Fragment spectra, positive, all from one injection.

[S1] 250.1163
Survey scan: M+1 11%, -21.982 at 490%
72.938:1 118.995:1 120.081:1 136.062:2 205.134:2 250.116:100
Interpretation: Ion formula C10H17N3NaO3+; adduct and structure open. Another ion of the same compound would help confirm this. Observed at 0.9 min. CE 57.

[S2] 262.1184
54.035:2 68.050:2 69.058:4 70.053:2 70.061:2 85.040:1 91.054:7[C7H7+] 97.076:100[C5H9N2+] 98.079:48 98.084:75 99.081:11 99.088:84 130.065:1 203.081:2 225.074:1 245.092:7[C13H13N2O3+]
Interpretation: Likely formula C13H15N3O3 ([M+H]+, ion C13H16N3O3+). This scan alone may not settle the call. Confidence 0.80. The spectrum may be mixed. Observed at 0.9 min. CE 57.
Possible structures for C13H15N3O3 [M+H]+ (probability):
- 2-[(2S,5S)-5-benzyl-3,6-dioxopiperazin-2-yl]acetamide, NC(=O)CC1NC(=O)C(Cc2ccccc2)NC1=O (in silico): 0.19
- none of these: 0.81

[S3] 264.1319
54.034:2 55.038:1 66.007:2 66.011:1 68.050:1 69.058:4 70.053:1 70.061:2 97.076:100[C5H9N2+] 98.079:43 98.084:78 99.088:86 102.043:1 227.072:2 264.132:52[C11H19N3NaO3+ precursor]
Interpretation: [M+Na]+ of C11H19N3O3; a weak lead is CC(C)CC1NC(=O)C(CCC(N)=O)NC1=O or something close to it. Likely class: Carboxylic acids and derivatives. Another ion of the same compound would help confirm this. Confidence 0.59. The spectrum may be mixed. Observed at 0.9 min. CE 57.

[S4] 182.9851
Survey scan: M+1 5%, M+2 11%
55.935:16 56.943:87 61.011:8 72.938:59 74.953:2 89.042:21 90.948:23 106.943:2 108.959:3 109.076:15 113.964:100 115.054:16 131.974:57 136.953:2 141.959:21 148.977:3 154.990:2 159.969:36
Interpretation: Reads as inorganic or metal-containing ion. Confidence 0.80. Observed at 0.9 min. CE 57.

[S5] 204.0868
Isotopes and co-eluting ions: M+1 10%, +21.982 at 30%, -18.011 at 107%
56.050:9[C3H6N+] 61.029:2 68.050:2 69.071:3 74.061:4 84.045:96[C4H6NO+] 86.097:2 88.040:9[C3H6NO2+] 98.060:2 98.097:11[C6H12N+] 102.055:9[C4H8NO2+] 114.055:2 116.071:2 126.055:85[C6H8NO2+] 144.065:3 158.118:100 186.076:26[C8H12NO4+] 204.085:4[C8H14NO5+ precursor]
Interpretation: Ion formula C8H14NO5+; adduct and structure open. Confidence 1.00. Observed at 0.9 min. CE 57.
Possible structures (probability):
- N-acetylglucosamine, CC(=O)NC1C(O)OC(CO)C(O)C1O as [M+H-H2O]+: 0.21
- CC1=NC2C(O1)OC(CO)C(O)C2O as [M+H]+: 0.07
- CC(=O)NC1C2OCC(O2)C(O)C1O as [M+H]+: 0.06
- 2-Acetamidoglucal, CC(=O)NC1=COC(CO)C(O)C1O as [M+H]+: 0.03
- none of these: 0.63

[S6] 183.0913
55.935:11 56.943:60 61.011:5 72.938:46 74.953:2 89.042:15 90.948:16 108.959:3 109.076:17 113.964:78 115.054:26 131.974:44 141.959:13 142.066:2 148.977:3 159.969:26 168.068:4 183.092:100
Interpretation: Ion formula probably C12H11N2+. Some main peaks are unassigned, so the spectrum may be mixed. The spectrum may be mixed. Observed at 1.0 min. CE 57.

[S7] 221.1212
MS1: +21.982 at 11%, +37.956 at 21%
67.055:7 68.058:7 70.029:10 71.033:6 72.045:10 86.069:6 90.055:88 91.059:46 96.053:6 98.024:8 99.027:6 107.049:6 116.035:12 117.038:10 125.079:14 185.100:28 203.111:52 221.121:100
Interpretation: Ion formula C9H18NO5+; adduct and structure open. The selected precursor is its M+1 isotope peak. Observed at 1.0 min. CE 57.

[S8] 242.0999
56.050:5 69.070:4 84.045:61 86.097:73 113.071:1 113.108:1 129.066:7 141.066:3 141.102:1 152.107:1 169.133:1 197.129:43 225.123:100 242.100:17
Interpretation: Ion formula C9H17NNaO5+; adduct and structure open. Another ion of the same compound would help confirm this. The spectrum may be mixed. Observed at 1.0 min. CE 57.

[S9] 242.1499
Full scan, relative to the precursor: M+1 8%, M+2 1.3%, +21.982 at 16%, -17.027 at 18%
56.050:5[C3H6N+] 69.071:5[C5H9+] 84.045:59[C4H6NO+] 86.097:74[C5H12N+] 129.066:8[C5H9N2O2+] 141.066:3 169.134:2 197.129:46[C10H17N2O2+] 225.124:100[C11H17N2O3+] 242.150:5[C11H20N3O3+ precursor]
Interpretation: [M+H]+ of C11H19N3O3; a weak lead is CC(C)CC1NC(=O)C(CCC(N)=O)NC1=O or something close to it. Likely class: Carboxylic acids and derivatives. Confidence 0.64. Observed at 1.0 min. CE 57.
Possible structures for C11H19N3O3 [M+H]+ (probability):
- CC(C)CC1NC(=O)C(CCC(N)=O)NC1=O: 0.64
- 3-(5-butan-2-yl-3,6-dioxopiperazin-2-yl)propanamide, CCC(C)C1NC(=O)C(CCC(N)=O)NC1=O (in silico): 0.03
- none of these: 0.33

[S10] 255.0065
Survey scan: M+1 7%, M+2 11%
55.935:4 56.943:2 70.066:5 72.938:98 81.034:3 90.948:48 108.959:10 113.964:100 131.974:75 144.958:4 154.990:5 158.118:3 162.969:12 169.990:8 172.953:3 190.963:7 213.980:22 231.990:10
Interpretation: Reads as inorganic or metal-containing ion. Confidence 0.80. Observed at 1.0 min. CE 57.

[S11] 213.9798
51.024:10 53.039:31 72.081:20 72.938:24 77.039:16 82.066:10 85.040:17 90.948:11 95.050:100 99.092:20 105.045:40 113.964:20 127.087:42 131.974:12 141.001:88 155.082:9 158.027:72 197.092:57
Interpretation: Small ions: 51.024 C4H3+. Formula: undetermined. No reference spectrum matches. The spectrum may be mixed. Observed at 1.0 min. CE 57.

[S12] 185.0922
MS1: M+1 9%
57.935:7 60.045:18[C2H6NO+] 70.066:100[C4H8N+] 95.061:11[C5H7N2+] 98.061:8[C5H8NO+] 107.061:29[C6H7N2+] 111.056:9[C5H7N2O+] 116.972:15 117.980:11 119.061:17[C7H7N2+] 121.076:29[C7H9N2+] 123.056:7[C6H7N2O+] 131.061:7[C8H7N2+] 139.087:11[C7H11N2O+] 149.071:48[C8H9N2O+] 157.097:13[C7H13N2O2+] 167.082:32[C8H11N2O2+] 185.092:84[C8H13N2O3+ precursor]
Interpretation: [M+H]+ of C8H12N2O3; a weak lead is O=C1NC(CO)C(=O)N2CCCC12 or something close to it. Confidence 0.58. Observed at 1.0 min. CE 57.
Possible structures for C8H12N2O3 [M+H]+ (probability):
- O=C1NC(CO)C(=O)N2CCCC12: 0.58
- O=C1C(CO)NC(=O)N2CCCC12: 0.04
- none of these: 0.38

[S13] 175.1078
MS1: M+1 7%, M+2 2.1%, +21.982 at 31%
69.071:5[C5H9+] 70.066:2 86.097:100[C5H12N+] 129.102:11[C6H13N2O+] 132.102:19[C6H14NO2+]
Interpretation: [M+H]+ of C7H14N2O3; a weak lead is 2-(carbamoylamino)-3-methylpentanoic acid, CCC(C)C(NC(N)=O)C(=O)O or something close to it. Likely class: Carboxylic acids and derivatives. Confidence 0.51. Observed at 1.1 min. CE 57.
Possible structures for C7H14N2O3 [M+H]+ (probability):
- 2-(carbamoylamino)-3-methylpentanoic acid, CCC(C)C(NC(N)=O)C(=O)O: 0.40
- CC(C)CC(NC(N)=O)C(=O)O: 0.04
- none of these: 0.56

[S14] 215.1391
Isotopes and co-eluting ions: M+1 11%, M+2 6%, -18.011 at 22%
53.039:11[C4H5+] 56.050:20[C3H6N+] 70.066:14[C4H8N+] 86.097:100[C5H12N+] 91.055:6[C7H7+] 95.050:31[C6H7O+] 96.053:25 102.055:40[C4H8NO2+] 105.045:12[C6H5N2+] 106.048:10 121.065:42[C8H9O+] 128.091:9 141.001:15 142.004:20 158.027:11 159.031:17 198.096:18 215.139:11[C10H19N2O3+ precursor]
Interpretation: Likely formula C10H18N2O3 ([M+H]+, ion C10H19N2O3+). Confidence 0.75. Observed at 1.1 min. CE 57.

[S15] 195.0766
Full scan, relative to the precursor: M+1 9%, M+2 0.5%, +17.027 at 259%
70.066:60[C4H8N+] 125.071:100[C6H9N2O+] 153.066:17[C7H9N2O2+] 171.076:1 195.077:62[C9H11N2O3+ precursor]
Interpretation: [M+H-H2O]+ of C9H12N2O4; a weak lead is O=C(O)CC1NC(=O)C2CCCN2C1=O or something close to it. Confidence 0.61. Observed at 1.2 min. CE 57.
Possible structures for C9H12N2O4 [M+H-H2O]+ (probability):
- O=C(O)CC1NC(=O)C2CCCN2C1=O: 0.61
- none of these: 0.39

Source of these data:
Instrument: Thermo Q Exactive HF hybrid Orbitrap
Sample metadata: treatment: Lofexidinehydrochloride; run type: medium control; material: bacterial growth medium; medium: Brain Heart Infusion; dose: 20 µM; chromatography: HILIC; ACQUITY UPLC BEH Amide (150 x 2.1mm,1.7um)
Study: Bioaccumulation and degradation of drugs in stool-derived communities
